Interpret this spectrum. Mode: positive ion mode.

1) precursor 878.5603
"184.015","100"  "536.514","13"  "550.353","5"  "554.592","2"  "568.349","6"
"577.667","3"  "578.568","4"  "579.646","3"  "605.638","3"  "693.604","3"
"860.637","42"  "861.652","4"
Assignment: Main product ions: 568.349 C34H51NO4P+, 536.514 C38H66N+, 184.015 C7H7NO3P+. A weak lead: PC 44:12, C52H80NO8P, [M+H]+. It comes off at 32.3 min.

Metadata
Organism or sample type: Homo sapiens
Instrument: LTQ Orbitrap Velos
Preparation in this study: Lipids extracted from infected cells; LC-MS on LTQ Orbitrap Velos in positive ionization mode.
Sample metadata: method: lipidomics, positive ionization, LTQ Orbitrap Velos; time: 36 h post-infection; strain: 2B4; material: cells; dose: MOI 5; treatment: icSARS-CoV delta ORF6 mutant infection
Project: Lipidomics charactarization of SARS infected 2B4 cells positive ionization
Keywords: proteomics
